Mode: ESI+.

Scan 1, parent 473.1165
114.0916 ... 847 [C6H12NO+]
143.1081 ... 130
199.0671 ... 201
217.0779 ... 283
249.0506 ... 209 [C11H9N2O5+]
267.0568 ... 527
285.0724 ... 139 [C11H13N2O7+ loss of C9H9NaO3]
373.1343 ... 336
391.1465 ... 389
473.1186 ... 1000 [precursor]
-> Ion formula probably C20H22N2NaO10+. This ion alone may not settle the call. Confidence 0.68. Observed at 1.1 min.

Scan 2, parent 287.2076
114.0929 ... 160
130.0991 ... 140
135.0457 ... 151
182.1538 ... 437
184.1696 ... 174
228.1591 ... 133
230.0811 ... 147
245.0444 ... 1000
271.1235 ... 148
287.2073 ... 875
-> Formula: undetermined. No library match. Observed at 1.1 min.

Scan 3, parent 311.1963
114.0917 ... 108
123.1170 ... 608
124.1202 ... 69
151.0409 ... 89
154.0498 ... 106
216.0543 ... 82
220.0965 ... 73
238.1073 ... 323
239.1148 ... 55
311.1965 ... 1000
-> Ranked ion formulas (unconfirmed): C16H27N2O4+, score 0.85. If right, neutral C16H26N2O4, [M+H]+. If C16H27N2O4+: peaks explained: 238.1073 C12H16NO4+, 154.0498 C7H8NO3+, 123.1170 C9H15+, 114.0917 C6H12NO+. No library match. Observed at 1.1 min.

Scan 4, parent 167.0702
81.0704 ... 338 [C6H9+ loss of C3H2O3]
84.9602 ... 1000
95.0859 ... 333 [C7H11+ loss of C2O3]
107.0859 ... 424
109.0650 ... 809 [C7H9O+ loss of C2H2O2]
123.0805 ... 522 [C8H11O+ loss of CO2]
125.0598 ... 560 [C7H9O2+ loss of C2H2O]
149.0597 ... 729 [C9H9O2+ loss of H2O]
151.0753 ... 306
167.0700 ... 469 [precursor]
-> C9H11O3+; most likely C9H10O3 as [M+H]+. No structure assigned. Confidence 0.83. Observed at 1.2 min.
Ranked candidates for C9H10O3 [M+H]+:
  3-phenyllactic acid, O=C(O)C(O)Cc1ccccc1 (6%)
  3-[5-(hydroxymethyl)furan-2-yl]-2-methylprop-2-enal, CC(C=O)=Cc1ccc(CO)o1 (4%)
  not listed (90%)

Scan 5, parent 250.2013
81.0712 ... 91
98.0968 ... 533 [C6H12N+ loss of C6H16O4]
109.0661 ... 79
116.1072 ... 1000 [C6H14NO+ loss of C6H14O3]
136.0751 ... 115
152.0450 ... 79
171.0676 ... 79
183.0159 ... 187
215.1306 ... 90
250.2014 ... 777 [precursor]
-> C12H28NO4+; most likely C12H27NO4 as [M+H]+. No structure assigned. Confidence 0.87. Observed at 1.2 min.

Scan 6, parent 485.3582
84.0814 ... 75 [C5H10N+ tetrahydropyridinium (piperidine type)]
102.0917 ... 1000 [C5H12NO+]
103.0963 ... 60
123.1169 ... 74 [C9H15+]
128.1071 ... 66 [C7H14NO+]
155.0814 ... 49 [C7H11N2O2+]
184.1695 ... 321 [C11H22NO+ from *C1CC(C)(C)N(CCO)C(C)(C)C1]
302.1956 ... 150
385.2698 ... 58 [C20H37N2O5+ loss of C6H12O]
485.3579 ... 947 [precursor]
-> Likely CC1(C)CC(OC(=O)CCC(=O)OC2CC(C)(C)N(CCO)C(C)(C)C2)CC(C)(C)N1CCO (C26H48N2O6, [M+H]+). Likely class: Piperidines. Confidence 0.71. Observed at 1.2 min.
Ranked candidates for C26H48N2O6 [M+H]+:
  CC1(C)CC(OC(=O)CCC(=O)OC2CC(C)(C)N(CCO)C(C)(C)C2)CC(C)(C)N1CCO (71%)
  CCON1C(C)(C)CC(OC(=O)CCC(=O)OC2CC(C)(C)N(OCC)C(C)(C)C2)CC1(C)C (4%)
  not listed (25%)

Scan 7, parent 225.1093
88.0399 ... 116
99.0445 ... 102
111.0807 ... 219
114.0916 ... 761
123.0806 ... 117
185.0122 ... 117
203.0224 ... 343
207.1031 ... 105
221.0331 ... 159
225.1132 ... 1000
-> Low-mass fragments fit 111.0807 C7H11O+, 99.0445 C5H7O2+, 88.0399 C3H6NO2+. Formula: undetermined. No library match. Observed at 1.2 min.

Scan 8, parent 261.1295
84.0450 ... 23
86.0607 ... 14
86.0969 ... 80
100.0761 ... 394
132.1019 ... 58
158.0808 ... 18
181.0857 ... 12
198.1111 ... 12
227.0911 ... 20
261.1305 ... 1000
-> Formula: undetermined. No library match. Observed at 1.2 min.

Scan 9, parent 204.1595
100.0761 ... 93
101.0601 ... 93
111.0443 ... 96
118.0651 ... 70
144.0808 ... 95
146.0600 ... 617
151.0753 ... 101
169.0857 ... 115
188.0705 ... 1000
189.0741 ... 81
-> Ion formula probably C10H22NO3+. This scan alone may not settle the call. Much of the strong signal is not assigned to this ion. Observed at 1.2 min.

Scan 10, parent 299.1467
87.0447 ... 113 [C4H7O2+]
88.0398 ... 437
89.0602 ... 780 [C4H9O2+]
100.0761 ... 101
133.0860 ... 599
177.1122 ... 144
239.1487 ... 711 [C10H23O6+ loss of C3HNa]
240.1563 ... 88
283.1749 ... 266
299.1461 ... 1000 [precursor]
-> C13H24NaO6+; most likely C13H24O6 as [M+Na]+. No structure assigned. This scan alone may not settle the call. Confidence 0.85. Observed at 1.2 min.

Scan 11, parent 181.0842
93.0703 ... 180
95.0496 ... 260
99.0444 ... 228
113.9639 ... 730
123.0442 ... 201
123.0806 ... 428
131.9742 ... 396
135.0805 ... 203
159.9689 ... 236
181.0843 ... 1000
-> Low-mass fragments fit 135.0805 C9H11O+, 123.0806 C8H11O+, 123.0442 C7H7O2+, 99.0444 C5H7O2+. Formula: undetermined. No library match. Observed at 1.3 min.

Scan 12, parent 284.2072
87.0446 ... 355 [C4H7O2+ loss of C8H23NO4]
89.0602 ... 704 [C4H9O2+ loss of C8H21NO4]
103.0394 ... 214 [C4H7O3+ loss of C8H23NO3]
131.0704 ... 90 [C6H11O3+ loss of C6H19NO3]
133.0860 ... 571
151.0984 ... 92
177.1120 ... 86
221.1012 ... 89
239.1487 ... 1000 [C10H23O6+ loss of C2H7N]
240.1525 ... 130
-> [M+NH4]+ of C12H26O6; best candidate, uncertain: 3,6,9,12,15-Pentaoxaheptadecan-1-ol, CCOCCOCCOCCOCCOCCO. Likely class: Organooxygen compounds. Confidence 0.51. Observed at 1.3 min.
Ranked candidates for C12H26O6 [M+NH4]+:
  3,6,9,12,15-Pentaoxaheptadecan-1-ol, CCOCCOCCOCCOCCOCCO (51%)
  not listed (49%)

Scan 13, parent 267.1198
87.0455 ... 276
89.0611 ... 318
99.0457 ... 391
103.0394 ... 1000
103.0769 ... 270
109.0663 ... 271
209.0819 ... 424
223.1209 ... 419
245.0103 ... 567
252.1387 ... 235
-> Low-mass fragments fit 103.0394 C4H7O3+. Formula: undetermined. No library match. Observed at 1.3 min.

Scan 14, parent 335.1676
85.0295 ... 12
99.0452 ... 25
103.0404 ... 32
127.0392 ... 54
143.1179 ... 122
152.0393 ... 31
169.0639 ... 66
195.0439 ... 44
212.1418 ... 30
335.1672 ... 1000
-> The ion is C13H28NaO8+. This ion alone may not settle the call. Observed at 1.3 min.

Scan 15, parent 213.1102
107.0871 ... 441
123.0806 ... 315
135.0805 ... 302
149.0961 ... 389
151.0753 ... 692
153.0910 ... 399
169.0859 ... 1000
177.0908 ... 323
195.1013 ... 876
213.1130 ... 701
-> Neutral losses: H2O to 195.1013. Low-mass fragments fit 149.0961 C10H13O+, 135.0805 C9H11O+. Formula: undetermined. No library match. Observed at 1.3 min.

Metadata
Listed for the study as a whole: Homo sapiens, environmental samples
Mass spectrometer: Orbitrap (Q-Exactive)
Preparation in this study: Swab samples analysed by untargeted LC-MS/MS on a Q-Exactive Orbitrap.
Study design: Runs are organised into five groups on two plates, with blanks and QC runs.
Sample: material: swab
Accession: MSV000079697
